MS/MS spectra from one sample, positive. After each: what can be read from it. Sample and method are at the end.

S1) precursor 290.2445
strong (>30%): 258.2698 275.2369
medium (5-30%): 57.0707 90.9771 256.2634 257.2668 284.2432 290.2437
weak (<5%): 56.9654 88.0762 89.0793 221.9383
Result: Tentative composition C17H33NNaO+. Another ion of the same compound would help confirm this. Much of the strong signal is not assigned to this ion. Retention time: 9.6 min. Collision energy 40.

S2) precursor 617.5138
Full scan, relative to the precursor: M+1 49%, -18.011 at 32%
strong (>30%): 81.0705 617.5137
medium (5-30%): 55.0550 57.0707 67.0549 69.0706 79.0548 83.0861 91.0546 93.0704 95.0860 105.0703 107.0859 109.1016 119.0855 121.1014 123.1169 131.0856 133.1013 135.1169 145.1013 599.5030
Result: Peaks explained: 95.0860 C7H11+, 81.0705 C6H9+, 67.0549 C5H7+. Tentative composition C39H69O5+. Retention time: 9.6 min. Collision energy 40.

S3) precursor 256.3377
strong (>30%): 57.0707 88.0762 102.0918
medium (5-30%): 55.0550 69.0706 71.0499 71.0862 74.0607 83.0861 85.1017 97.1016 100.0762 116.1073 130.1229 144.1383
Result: Fragments with one fitting formula: 55.0550 C4H7+. The spectrum may be mixed. Retention time: 9.6 min. Collision energy 40.

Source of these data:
Sample origin: Triticum aestivum
MS platform: Thermo Q Exactive HF-X Orbitrap
Material: grain
Strain: Zhoumai 22
Extract: 80% methanol
Method: positive polarity, C18
Run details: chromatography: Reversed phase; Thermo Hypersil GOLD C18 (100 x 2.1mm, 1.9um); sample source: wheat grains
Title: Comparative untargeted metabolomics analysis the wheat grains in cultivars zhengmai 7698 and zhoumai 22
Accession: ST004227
